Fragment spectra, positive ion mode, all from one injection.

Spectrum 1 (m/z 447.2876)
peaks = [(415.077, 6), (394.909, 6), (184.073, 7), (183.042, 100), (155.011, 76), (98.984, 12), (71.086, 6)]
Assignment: Fragments with one fitting formula: 71.086 C5H11+. Candidate ion formulas, none certain: C23H44O6P+ (85% of fragment height). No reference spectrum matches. RT = 468 s

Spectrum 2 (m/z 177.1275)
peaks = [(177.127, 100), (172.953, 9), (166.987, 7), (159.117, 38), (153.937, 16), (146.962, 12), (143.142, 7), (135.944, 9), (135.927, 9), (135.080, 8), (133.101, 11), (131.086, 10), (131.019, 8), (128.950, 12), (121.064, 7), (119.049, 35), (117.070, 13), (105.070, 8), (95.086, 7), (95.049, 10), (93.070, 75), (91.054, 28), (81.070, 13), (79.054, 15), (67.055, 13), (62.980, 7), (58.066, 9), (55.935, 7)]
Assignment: The ion is C12H17O+. This scan alone may not settle the call. Estimated probability 0.97. RT = 248 s.
Fragment ions: 177.127 = precursor; 159.117 = C12H15+ (H2O lost); 135.080 = C9H11O+ (C3H6 lost); 133.101 = C10H13+ (C2H4O lost); 131.086 = C10H11+ (C2H6O lost); 121.064 = C8H9O+ (C4H8 lost); 119.049 = C8H7O+ (C4H10 lost); 117.070 = C9H9+ (C3H8O lost); 105.070 = C8H9+ (C4H8O lost); 95.086 = C7H11+ (C5H6O lost); 95.049 = C6H7O+ (C6H10 lost); 93.070 = C7H9+ (C5H8O lost); 91.054 = C7H7+ (C5H10O lost); 81.070 = C6H9+ (C6H8O lost); 79.054 = C6H7+ (C6H10O lost); 67.055 = C5H7+

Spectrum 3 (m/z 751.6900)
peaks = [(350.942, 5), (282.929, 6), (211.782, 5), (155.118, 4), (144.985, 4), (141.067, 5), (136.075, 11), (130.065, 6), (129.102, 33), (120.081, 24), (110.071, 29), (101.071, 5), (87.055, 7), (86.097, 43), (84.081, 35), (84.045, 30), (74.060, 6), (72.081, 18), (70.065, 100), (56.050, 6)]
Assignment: Fragments with one fitting formula: 136.075 C8H10NO+, 130.065 C9H8N+, 129.102 C6H13N2O+, 120.081 C8H10N+, 110.071 C5H8N3+, 101.071 C4H9N2O+, 87.055 C3H7N2O+, 86.097 C5H12N+, 84.081 C5H10N+, 84.045 C4H6NO+, 74.060 C3H8NO+, 72.081 C4H10N+, 70.065 C4H8N+, 56.050 C3H6N+. No confident formula. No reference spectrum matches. RT = 274 s

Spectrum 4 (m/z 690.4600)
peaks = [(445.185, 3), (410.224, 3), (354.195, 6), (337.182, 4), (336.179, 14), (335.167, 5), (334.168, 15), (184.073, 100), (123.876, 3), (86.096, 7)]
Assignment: Fragments with one fitting formula: 86.096 C5H12N+. Candidate ion formulas, none certain: C36H68NO9S+ (79% of fragment height). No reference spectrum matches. RT = 476 s

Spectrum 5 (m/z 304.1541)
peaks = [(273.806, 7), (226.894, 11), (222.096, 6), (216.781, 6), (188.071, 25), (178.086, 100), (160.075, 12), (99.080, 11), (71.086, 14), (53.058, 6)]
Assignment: Likely formula C17H21NO4 ([M+H]+, ion C17H22NO4+). Estimated probability 0.83. RT = 229 s.
Fragment ions: 188.071 = C11H10NO2+; 178.086 = C10H12NO2+; 160.075 = C10H10NO+; 99.080 = C6H11O+; 71.086 = C5H11+

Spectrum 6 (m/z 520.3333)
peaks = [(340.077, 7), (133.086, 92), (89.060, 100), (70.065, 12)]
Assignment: Likely undecaethylene glycol, OCCOCCOCCOCCOCCOCCOCCOCCOCCOCCOCCO (C22H46O12, [M+NH4]+). Likely class: Organooxygen compounds. Estimated probability 0.89. RT = 172 s.
Possible structures for C22H46O12 [M+NH4]+ (probability): undecaethylene glycol, OCCOCCOCCOCCOCCOCCOCCOCCOCCOCCOCCO, p=89%; other, p=11%
Fragment ions: 133.086 = C6H13O3+ (*CCOCCOCCO); 89.060 = C4H9O2+ (*CCOCCO)

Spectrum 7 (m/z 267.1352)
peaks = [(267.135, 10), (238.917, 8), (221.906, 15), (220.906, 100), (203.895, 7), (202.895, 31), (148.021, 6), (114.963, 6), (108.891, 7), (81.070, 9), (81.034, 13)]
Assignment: Fragments with one fitting formula: 81.070 C6H9+, 81.034 C5H5O+. No confident formula. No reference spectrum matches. RT = 339 s

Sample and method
Source: Mus musculus
Acquired on: Q Exactive
Preparation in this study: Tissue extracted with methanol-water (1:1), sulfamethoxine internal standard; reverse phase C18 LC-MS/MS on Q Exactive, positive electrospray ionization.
Run details: material: adrenal gland; sex: female; method: C18 reverse phase, positive ESI, Q Exactive; extract: methanol-water (1:1)
Study: ABX 3D Mouse Plates 17-21
Repository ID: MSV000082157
